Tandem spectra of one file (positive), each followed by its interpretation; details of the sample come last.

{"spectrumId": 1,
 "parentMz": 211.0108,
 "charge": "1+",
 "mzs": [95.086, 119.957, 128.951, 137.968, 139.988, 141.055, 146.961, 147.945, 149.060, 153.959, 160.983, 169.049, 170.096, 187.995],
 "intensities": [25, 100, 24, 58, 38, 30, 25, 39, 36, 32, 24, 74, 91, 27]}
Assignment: Reads as inorganic or metal-containing ion. This scan alone may not settle the call. (p = 0.78). Retention 12.2 min.

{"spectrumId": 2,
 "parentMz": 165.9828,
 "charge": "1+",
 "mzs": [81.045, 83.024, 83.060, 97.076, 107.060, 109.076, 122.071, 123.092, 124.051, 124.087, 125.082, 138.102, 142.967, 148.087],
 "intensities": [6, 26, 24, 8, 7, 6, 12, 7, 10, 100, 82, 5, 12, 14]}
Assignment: Unknown. Retention 11.8 min.

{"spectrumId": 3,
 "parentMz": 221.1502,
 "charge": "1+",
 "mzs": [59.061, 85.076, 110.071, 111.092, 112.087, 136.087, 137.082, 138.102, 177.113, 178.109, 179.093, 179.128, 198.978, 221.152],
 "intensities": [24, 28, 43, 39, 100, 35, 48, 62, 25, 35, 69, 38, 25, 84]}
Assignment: Tentative composition C10H17N6+. The call may need more than this one scan. (p = 0.71). Retention 12.1 min.
Peak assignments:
  59.061 C2H7N2+
  85.076 C4H9N2+
  110.071 C5H8N3+
  111.092 C6H11N2+
  112.087 C5H10N3+
  136.087 C7H10N3+ (C3H7N3 lost)
  137.082 C6H9N4+ (C4H8N2 lost)
  138.102 C7H12N3+ (C3H5N3 lost)
  178.109 C8H12N5+ (C2H5N lost)
  179.128 C9H15N4+ (CH2N2 lost)
  221.152 C10H17N6+ precursor

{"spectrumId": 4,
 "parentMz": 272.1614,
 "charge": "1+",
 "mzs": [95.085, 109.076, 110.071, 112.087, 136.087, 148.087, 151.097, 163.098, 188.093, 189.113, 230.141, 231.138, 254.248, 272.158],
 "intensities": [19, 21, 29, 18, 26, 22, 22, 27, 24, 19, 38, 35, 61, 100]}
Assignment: Small ions: 163.098 C8H11N4+, 151.097 C7H11N4+, 136.087 C7H10N3+, 112.087 C5H10N3+, 110.071 C5H8N3+, 109.076 C6H9N2+, 95.085 C7H11+. Commonly read as 110.071 (histidine immonium), though other structures fit. Retention 12.1 min.

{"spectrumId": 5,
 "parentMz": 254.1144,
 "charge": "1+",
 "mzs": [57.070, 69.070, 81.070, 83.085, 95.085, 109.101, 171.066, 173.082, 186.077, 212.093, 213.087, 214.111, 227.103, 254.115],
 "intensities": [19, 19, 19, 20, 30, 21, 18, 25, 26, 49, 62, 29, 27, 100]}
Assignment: Precursor loses HCN to 227.103. Small ions: 173.082 C9H9N4+, 171.066 C9H7N4+, 109.101 C8H13+, 95.085 C7H11+, 83.085 C6H11+, 81.070 C6H9+, 69.070 C5H9+, 57.070 C4H9+. Retention 11.1 min.

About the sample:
Source given for the study: built environment
Mass spectrometer: Q Exactive
Run details: surface location: stair_handrail; setting: research building; extract: 50% ethanol; material: wood surface swab; method: C18 positive ESI Q Exactive Plus
Title: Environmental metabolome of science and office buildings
